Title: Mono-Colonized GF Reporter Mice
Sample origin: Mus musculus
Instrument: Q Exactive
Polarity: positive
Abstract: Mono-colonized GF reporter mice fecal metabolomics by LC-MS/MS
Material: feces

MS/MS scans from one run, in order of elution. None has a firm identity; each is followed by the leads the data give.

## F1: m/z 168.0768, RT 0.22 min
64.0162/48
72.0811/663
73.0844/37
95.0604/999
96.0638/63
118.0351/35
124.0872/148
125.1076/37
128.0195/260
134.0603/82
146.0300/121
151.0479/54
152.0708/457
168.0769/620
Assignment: Likely Spinacine, O=C(O)C1Cc2[nH]cnc2CN1 (C7H9N3O2, [M+H]+). Likely class: Carboxylic acids and derivatives. Confidence 0.82.
Peak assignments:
- m/z 72.0811 C4H10N+ (C3N2O2 lost)
- m/z 95.0604 C5H7N2+ (C2H3NO2 lost)
- m/z 124.0872 C6H10N3+ (CO2 lost)
- m/z 168.0769 C7H10N3O2+ (precursor)
Possible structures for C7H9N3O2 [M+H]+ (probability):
- Spinacine, O=C(O)C1Cc2[nH]cnc2CN1: 0.82
- not listed: 0.18

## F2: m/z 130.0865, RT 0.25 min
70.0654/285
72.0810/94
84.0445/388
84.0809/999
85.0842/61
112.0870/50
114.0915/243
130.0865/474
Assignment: [M+H]+ of C6H11NO2; best candidate, uncertain: Pipecolic acid, O=C(O)C1CCCCN1. Likely class: Carboxylic acids and derivatives. Confidence 0.67.
Peak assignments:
- m/z 70.0654 C4H8N+ (C2H4O2 lost)
- m/z 72.0810 C4H10N+ (C2H2O2 lost)
- m/z 84.0445 C4H6NO+ (C2H6O lost)
- m/z 84.0809 C5H10N+ (CH2O2 lost)
- m/z 130.0865 C6H12NO2+ (precursor)
Possible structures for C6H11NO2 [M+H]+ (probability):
- Pipecolic acid, O=C(O)C1CCCCN1: 0.67
- not listed: 0.33

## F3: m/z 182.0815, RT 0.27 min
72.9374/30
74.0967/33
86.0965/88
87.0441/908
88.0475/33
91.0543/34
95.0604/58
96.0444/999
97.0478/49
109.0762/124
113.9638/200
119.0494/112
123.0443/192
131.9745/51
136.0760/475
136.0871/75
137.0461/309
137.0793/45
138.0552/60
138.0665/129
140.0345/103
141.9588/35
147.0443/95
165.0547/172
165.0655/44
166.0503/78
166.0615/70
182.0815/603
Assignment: [M+H]+ of C9H11NO3; best candidate, uncertain: Tyrosine, NC(Cc1ccc(O)cc1)C(=O)O. Confidence 0.65.
Peak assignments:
- m/z 87.0441 C4H7O2+ (C5H5NO lost)
- m/z 96.0444 C5H6NO+ (C4H6O2 lost)
- m/z 119.0494 C8H7O+ (CH5NO2 lost)
- m/z 123.0443 C7H7O2+ (C2H5NO lost)
- m/z 136.0760 C8H10NO+ (CH2O2 lost)
- m/z 138.0552 C7H8NO2+ (C2H4O lost)
- m/z 140.0345 C6H6NO3+ (C3H6 lost)
- m/z 147.0443 C9H7O2+ (H2O + NH3 lost)
- m/z 165.0547 C9H9O3+ (NH3 lost)
- m/z 166.0503 C8H8NO3+ (CH4 lost)
- m/z 182.0815 C9H12NO3+ (precursor)
Possible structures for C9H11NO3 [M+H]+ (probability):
- Tyrosine, NC(Cc1ccc(O)cc1)C(=O)O: 0.65
- not listed: 0.35

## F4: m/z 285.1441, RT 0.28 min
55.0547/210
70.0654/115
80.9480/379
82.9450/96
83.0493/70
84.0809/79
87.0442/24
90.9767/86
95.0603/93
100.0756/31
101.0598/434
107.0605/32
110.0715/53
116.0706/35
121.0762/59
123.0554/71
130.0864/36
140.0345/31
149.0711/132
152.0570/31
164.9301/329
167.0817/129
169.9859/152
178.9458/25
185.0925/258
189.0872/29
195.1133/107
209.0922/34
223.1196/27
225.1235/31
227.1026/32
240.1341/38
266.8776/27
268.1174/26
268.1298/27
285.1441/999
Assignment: By mass alone: 167.0817 C8H11N2O2+, 140.0345 C6H6NO3+, 130.0864 C6H12NO2+, 123.0554 C6H7N2O+, 121.0762 C7H9N2+, 116.0706 C5H10NO2+, 110.0715 C5H8N3+, 107.0605 C6H7N2+, 101.0598 C5H9O2+, 100.0756 C5H10NO+, 95.0603 C5H7N2+, 87.0442 C4H7O2+, 84.0809 C5H10N+, 83.0493 C5H7O+, 70.0654 C4H8N+, 55.0547 C4H7+. Commonly read as 84.0809 (lysine or pipecolate immonium), 70.0654 (proline immonium), though other structures fit.

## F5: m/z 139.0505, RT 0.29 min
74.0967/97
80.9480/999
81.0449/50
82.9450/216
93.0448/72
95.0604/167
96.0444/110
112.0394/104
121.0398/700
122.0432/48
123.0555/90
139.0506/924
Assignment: [M+H]+ of C6H6N2O2; best candidate, uncertain: Urocanic acid, O=C(O)C=Cc1cnc[nH]1.

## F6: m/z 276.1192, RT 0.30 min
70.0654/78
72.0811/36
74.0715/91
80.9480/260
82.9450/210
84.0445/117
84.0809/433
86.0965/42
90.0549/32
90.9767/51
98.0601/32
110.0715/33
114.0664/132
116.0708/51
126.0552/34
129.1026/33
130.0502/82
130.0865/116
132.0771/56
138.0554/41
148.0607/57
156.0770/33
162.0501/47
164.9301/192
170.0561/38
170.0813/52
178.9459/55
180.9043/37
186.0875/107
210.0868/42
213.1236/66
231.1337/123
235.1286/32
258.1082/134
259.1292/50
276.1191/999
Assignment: C10H18N3O6+; most likely C10H17N3O6 as [M+H]+. No structure assigned. Likely class: Carboxylic acids and derivatives. A better scan would help confirm this. Confidence 0.87.
Peak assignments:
- m/z 70.0654 C4H8N+
- m/z 72.0811 C4H10N+
- m/z 84.0445 C4H6NO+ (C6H12N2O5 lost)
- m/z 84.0809 C5H10N+ (C5H8N2O6 lost)
- m/z 86.0965 C5H12N+ (C5H6N2O6 lost)
- m/z 90.0549 C3H8NO2+ (C7H10N2O4 lost)
- m/z 98.0601 C5H8NO+ (C5H10N2O5 lost)
- m/z 110.0715 C5H8N3+ (C5H10O6 lost)
- m/z 114.0664 C4H8N3O+ (C6H10O5 lost)
- m/z 116.0708 C5H10NO2+ (C5H8N2O4 lost)
- m/z 126.0552 C6H8NO2+ (C4H10N2O4 lost)
- m/z 129.1026 C6H13N2O+ (C4H5NO5 lost)
- m/z 130.0502 C5H8NO3+ (C5H10N2O3 lost)
- m/z 130.0865 C6H12NO2+ (C4H6N2O4 lost)
- m/z 132.0771 C4H10N3O2+ (C6H8O4 lost)
- m/z 138.0554 C7H8NO2+ (C3H10N2O4 lost)
- m/z 148.0607 C5H10NO4+ (C5H8N2O2 lost)
- m/z 156.0770 C6H10N3O2+ (C4H8O4 lost)
- m/z 170.0561 C6H8N3O3+ (C4H10O3 lost)
- m/z 170.0813 C8H12NO3+ (C2H6N2O3 lost)
- m/z 186.0875 C7H12N3O3+ (C3H6O3 lost)
- m/z 210.0868 C9H12N3O3+ (CH6O3 lost)
- m/z 258.1082 C10H16N3O5+ (H2O lost)
- m/z 276.1191 C10H18N3O6+ (precursor)
Possible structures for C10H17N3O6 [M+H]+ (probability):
- Gln-Glu, NC(=O)CCC(N)C(=O)NC(CCC(=O)O)C(=O)O: 0.17
- gamma-Glutamylglutamine, NC(=O)CCC(NC(=O)CCC(N)C(=O)O)C(=O)O: 0.11
- 2-[(4,5-diamino-5-oxopentanoyl)amino]pentanedioic acid, NC(=O)C(N)CCC(=O)NC(CCC(=O)O)C(=O)O: 0.03
- not listed: 0.69

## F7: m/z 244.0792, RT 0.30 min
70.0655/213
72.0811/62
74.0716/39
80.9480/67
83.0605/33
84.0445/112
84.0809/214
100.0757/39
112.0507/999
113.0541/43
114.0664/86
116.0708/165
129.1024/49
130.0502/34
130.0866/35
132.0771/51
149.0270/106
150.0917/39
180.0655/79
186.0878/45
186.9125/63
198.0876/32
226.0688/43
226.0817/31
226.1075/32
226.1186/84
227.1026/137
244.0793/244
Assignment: Ion formula C8H15NNaO6+; adduct and structure open. Another ion of the same compound would help confirm this.

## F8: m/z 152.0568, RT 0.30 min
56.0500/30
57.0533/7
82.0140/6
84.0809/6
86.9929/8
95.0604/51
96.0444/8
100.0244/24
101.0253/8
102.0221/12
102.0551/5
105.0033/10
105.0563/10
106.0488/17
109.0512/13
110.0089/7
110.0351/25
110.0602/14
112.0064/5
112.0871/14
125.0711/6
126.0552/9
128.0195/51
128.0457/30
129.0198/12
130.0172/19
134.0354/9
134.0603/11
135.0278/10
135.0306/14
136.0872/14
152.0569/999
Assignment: Ion formula C5H6N5O+; adduct and structure open.

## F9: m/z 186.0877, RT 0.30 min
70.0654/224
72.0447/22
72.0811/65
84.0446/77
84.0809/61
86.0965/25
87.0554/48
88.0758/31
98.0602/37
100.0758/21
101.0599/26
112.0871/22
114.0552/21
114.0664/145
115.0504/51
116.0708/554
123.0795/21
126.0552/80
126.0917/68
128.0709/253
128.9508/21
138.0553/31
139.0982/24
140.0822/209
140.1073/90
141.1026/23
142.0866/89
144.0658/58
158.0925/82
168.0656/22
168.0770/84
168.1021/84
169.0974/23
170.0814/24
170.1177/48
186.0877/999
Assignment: Ion formula probably C7H12N3O3+. Confidence 0.81.
Peak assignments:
- m/z 70.0654 C4H8N+ (C3H4N2O3 lost)
- m/z 72.0811 C4H10N+ (C3H2N2O3 lost)
- m/z 84.0446 C4H6NO+ (C3H6N2O2 lost)
- m/z 84.0809 C5H10N+ (C2H2N2O3 lost)
- m/z 86.0965 C5H12N+ (C2N2O3 lost)
- m/z 87.0554 C3H7N2O+ (C4H5NO2 lost)
- m/z 88.0758 C4H10NO+ (C3H2N2O2 lost)
- m/z 98.0602 C5H8NO+ (C2H4N2O2 lost)
- m/z 101.0599 C5H9O2+ (C2H3N3O lost)
- m/z 114.0664 C4H8N3O+ (C3H4O2 lost)
- m/z 115.0504 C4H7N2O2+ (C3H5NO lost)
- m/z 116.0708 C5H10NO2+ (C2H2N2O lost)
- m/z 126.0552 C6H8NO2+ (CH4N2O lost)
- m/z 128.0709 C6H10NO2+ (CH2N2O lost)
- m/z 140.0822 C6H10N3O+ (CH2O2 lost)
- m/z 144.0658 C6H10NO3+ (CH2N2 lost)
- m/z 158.0925 C6H12N3O2+ (CO lost)
- m/z 168.0770 C7H10N3O2+ (H2O lost)
- m/z 186.0877 C7H12N3O3+ (precursor)
Possible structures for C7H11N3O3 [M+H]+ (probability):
- N=C(N)C(=O)N1CCCC1C(=O)O (in silico): 0.11
- not listed: 0.89

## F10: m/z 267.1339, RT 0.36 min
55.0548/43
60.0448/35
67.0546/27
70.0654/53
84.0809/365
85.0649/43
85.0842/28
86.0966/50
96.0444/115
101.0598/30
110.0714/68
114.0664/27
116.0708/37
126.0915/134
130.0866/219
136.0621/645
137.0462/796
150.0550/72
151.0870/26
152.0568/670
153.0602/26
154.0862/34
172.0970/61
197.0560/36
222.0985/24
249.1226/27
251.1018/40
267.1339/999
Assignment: Ion formula C13H19N2O4+; adduct and structure open. A better scan would help confirm this.

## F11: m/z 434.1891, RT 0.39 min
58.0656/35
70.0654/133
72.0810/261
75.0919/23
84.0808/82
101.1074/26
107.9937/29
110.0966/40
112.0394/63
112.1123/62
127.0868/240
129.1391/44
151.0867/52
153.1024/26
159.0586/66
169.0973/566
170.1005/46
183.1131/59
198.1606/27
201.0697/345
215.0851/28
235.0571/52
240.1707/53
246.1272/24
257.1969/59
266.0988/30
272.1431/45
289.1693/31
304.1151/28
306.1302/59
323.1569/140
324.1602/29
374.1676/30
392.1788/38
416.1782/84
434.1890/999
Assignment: C17H32N5O4S2+; most likely C17H31N5O4S2 as [M+H]+. No structure assigned. Likely class: Carboxylic acids and derivatives. Confidence 0.87.
Peak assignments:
- m/z 58.0656 C3H8N+
- m/z 70.0654 C4H8N+
- m/z 72.0810 C4H10N+
- m/z 75.0919 C3H11N2+
- m/z 84.0808 C5H10N+
- m/z 101.1074 C5H13N2+
- m/z 107.9937 C2H6NS2+
- m/z 110.0966 C7H12N+
- m/z 112.0394 C5H6NO2+
- m/z 112.1123 C7H14N+
- m/z 127.0868 C6H11N2O+
- m/z 129.1391 C7H17N2+
- m/z 151.0867 C8H11N2O+
- m/z 153.1024 C8H13N2O+
- m/z 159.0586 C6H11N2OS+
- m/z 169.0973 C8H13N2O2+
- m/z 183.1131 C9H15N2O2+
- m/z 198.1606 C10H20N3O+
- m/z 240.1707 C12H22N3O2+ (C5H10N2O2S2 lost)
- m/z 246.1272 C10H20N3O2S+ (C7H12N2O2S lost)
- m/z 257.1969 C12H25N4O2+ (C5H7NO2S2 lost)
- m/z 266.0988 C9H20N3O2S2+ (C8H12N2O2 lost)
- m/z 272.1431 C12H22N3O2S+ (C5H10N2O2S lost)
- m/z 289.1693 C12H25N4O2S+ (C5H7NO2S lost)
- m/z 304.1151 C12H22N3O2S2+ (C5H10N2O2 lost)
- m/z 306.1302 C12H24N3O2S2+ (C5H8N2O2 lost)
- m/z 323.1569 C12H27N4O2S2+ (C5H5NO2 lost)
- m/z 374.1676 C15H28N5O2S2+ (C2H4O2 lost)
- m/z 392.1788 C15H30N5O3S2+ (C2H2O lost)
- m/z 416.1782 C17H30N5O3S2+ (H2O lost)
- m/z 434.1890 C17H32N5O4S2+ (precursor)

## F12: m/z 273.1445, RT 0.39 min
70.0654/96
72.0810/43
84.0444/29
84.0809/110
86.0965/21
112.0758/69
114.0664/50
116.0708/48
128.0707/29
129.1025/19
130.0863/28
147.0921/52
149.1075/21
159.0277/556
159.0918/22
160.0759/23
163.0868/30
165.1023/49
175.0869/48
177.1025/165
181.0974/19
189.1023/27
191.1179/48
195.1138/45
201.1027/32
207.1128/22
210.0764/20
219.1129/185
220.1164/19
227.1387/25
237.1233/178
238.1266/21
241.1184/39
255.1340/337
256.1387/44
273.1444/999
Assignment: C12H21N2O5+; most likely C12H20N2O5 as [M+H]+. No structure assigned. Likely class: Diazines. Confidence 0.96.
Peak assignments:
- m/z 70.0654 C4H8N+
- m/z 72.0810 C4H10N+
- m/z 84.0444 C4H6NO+ (C8H15NO4 lost)
- m/z 84.0809 C5H10N+ (C7H11NO5 lost)
- m/z 112.0758 C6H10NO+ (C6H11NO4 lost)
- m/z 116.0708 C5H10NO2+ (C7H11NO3 lost)
- m/z 128.0707 C6H10NO2+ (C6H11NO3 lost)
- m/z 130.0863 C6H12NO2+ (C6H9NO3 lost)
- m/z 147.0921 C9H11N2+ (C3H10O5 lost)
- m/z 160.0759 C10H10NO+ (C2H11NO4 lost)
- m/z 163.0868 C9H11N2O+ (C3H10O4 lost)
- m/z 165.1023 C9H13N2O+ (C3H8O4 lost)
- m/z 175.0869 C10H11N2O+ (C2H10O4 lost)
- m/z 177.1025 C10H13N2O+ (C2H8O4 lost)
- m/z 189.1023 C11H13N2O+ (CH8O4 lost)
- m/z 191.1179 C11H15N2O+ (CH6O4 lost)
- m/z 195.1138 C10H15N2O2+ (C2H6O3 lost)
- m/z 201.1027 C12H13N2O+ (H8O4 lost)
- m/z 219.1129 C12H15N2O2+ (3 H2O lost)
- m/z 227.1387 C11H19N2O3+ (CH2O2 lost)
- m/z 237.1233 C12H17N2O3+ (2 H2O lost)
- m/z 241.1184 C11H17N2O4+ (CH4O lost)
- m/z 255.1340 C12H19N2O4+ (H2O lost)
- m/z 273.1444 C12H21N2O5+ (precursor)
Possible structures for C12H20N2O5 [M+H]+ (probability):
- 4-[5-(3,4-dihydroxybutyl)pyrazin-2-yl]butane-1,2,3-triol, OCC(O)CCc1cnc(CC(O)C(O)CO)cn1: 0.06
- 1-[6-(4-hydroxybutyl)pyrazin-2-yl]butane-1,2,3,4-tetrol, OCCCCc1cncc(C(O)C(O)C(O)CO)n1: 0.05
- not listed: 0.89

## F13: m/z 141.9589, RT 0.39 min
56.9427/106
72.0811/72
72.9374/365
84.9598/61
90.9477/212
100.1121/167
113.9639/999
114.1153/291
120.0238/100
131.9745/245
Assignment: Reads as inorganic or metal-containing ion. Confidence 0.80.

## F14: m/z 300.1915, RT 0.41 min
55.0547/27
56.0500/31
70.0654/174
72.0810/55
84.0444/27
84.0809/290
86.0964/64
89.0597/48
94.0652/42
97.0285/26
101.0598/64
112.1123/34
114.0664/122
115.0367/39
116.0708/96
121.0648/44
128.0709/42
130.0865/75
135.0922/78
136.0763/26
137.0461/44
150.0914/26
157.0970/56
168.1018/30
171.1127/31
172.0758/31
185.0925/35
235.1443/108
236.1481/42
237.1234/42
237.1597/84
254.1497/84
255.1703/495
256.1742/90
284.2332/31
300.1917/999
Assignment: Mass differences fit CH3NO to 255.1703, C2H6O to 254.1497. By mass alone: 171.1127 C8H15N2O2+, 157.0970 C7H13N2O2+, 150.0914 C9H12NO+, 136.0763 C8H10NO+, 135.0922 C8H11N2+, 130.0865 C6H12NO2+, 128.0709 C6H10NO2+, 121.0648 C8H9O+, 116.0708 C5H10NO2+, 114.0664 C4H8N3O+, 112.1123 C7H14N+, 101.0598 C5H9O2+, 97.0285 C5H5O2+, 94.0652 C6H8N+, 89.0597 C4H9O2+, 86.0964 C5H12N+, 84.0809 C5H10N+, 84.0444 C4H6NO+, 72.0810 C4H10N+, 70.0654 C4H8N+, 56.0500 C3H6N+, 55.0547 C4H7+. Commonly read as 84.0809 (lysine or pipecolate immonium), 70.0654 (proline immonium), though other structures fit. Candidate ion formulas, none certain: C14H26N3O4+ (score 0.41, explains 92%).

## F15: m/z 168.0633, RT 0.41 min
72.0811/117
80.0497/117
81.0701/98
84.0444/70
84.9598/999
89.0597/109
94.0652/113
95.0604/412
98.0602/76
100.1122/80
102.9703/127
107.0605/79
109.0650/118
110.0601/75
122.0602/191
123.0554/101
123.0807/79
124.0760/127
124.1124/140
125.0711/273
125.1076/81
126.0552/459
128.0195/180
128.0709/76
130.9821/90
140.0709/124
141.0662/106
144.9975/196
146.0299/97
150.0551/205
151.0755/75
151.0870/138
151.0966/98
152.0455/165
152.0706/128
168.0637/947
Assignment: Ion formula C6H11NNaO3+; adduct and structure open. Another ion of the same compound would help confirm this.

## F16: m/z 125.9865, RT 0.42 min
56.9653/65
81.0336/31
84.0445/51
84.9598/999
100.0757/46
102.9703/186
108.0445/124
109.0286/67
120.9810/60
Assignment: Reads as calcium adduct ion (CaC3H4NO2+). Confidence 0.65.
